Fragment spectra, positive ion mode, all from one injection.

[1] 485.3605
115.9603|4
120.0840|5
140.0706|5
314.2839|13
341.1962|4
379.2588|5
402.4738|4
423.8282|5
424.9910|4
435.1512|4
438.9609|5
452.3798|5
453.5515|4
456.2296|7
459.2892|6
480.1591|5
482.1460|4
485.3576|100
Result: Ion formula C29H50NaO4+; adduct and structure open. Another ion of the same compound would help confirm this. Eluted at 9.8 min.

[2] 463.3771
137.1002|6
137.1335|7 C10H17+
149.0929|7
165.0889|27
177.0887|8
179.0779|7
203.1235|11
205.1293|10
219.1368|7 C14H19O2+
261.1887|9
265.0012|7
278.9105|7
287.2066|8
345.2714|7
427.3579|100 C29H47O2+
428.3507|21
445.3171|9
445.3801|15
Result: Tentative composition C29H51O4+. This scan alone may not settle the call. Estimated probability 0.88. Eluted at 9.8 min.
Ranked candidates for C29H50O4 [M+H]+: Alpha-Tocospiro A, CC(=O)C1(O)C(C)=C(C)C(=O)C12CCC(C)(CCCC(C)CCCC(C)CCCC(C)C)O2 0.15; CC(=O)C12OC(C)(CCCC(C)CCCC(C)CCCC(C)C)CCC1(O)C(=O)C(C)=C2C 0.05; CC1=C(C)C(=O)C(CCC(C)(O)CCCC(C)CCCC(C)CCCC(C)(C)O)=C(C)C1=O 0.04; CC1=C(C)C(=O)C(CCC(C)(O)CCCC(C)CCCC(C)CCCC(C)CO)=C(C)C1=O 0.03; not listed 0.73

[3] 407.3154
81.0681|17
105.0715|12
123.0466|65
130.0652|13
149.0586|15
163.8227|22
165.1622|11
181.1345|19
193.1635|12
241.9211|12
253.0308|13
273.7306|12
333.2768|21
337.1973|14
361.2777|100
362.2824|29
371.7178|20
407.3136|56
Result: Tentative composition C25H43O4+. Some main peaks are unassigned, so the spectrum may be mixed. Eluted at 9.8 min.

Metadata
Species: Mus musculus
Mass spectrometer: maXis
Run details: material: feces
Data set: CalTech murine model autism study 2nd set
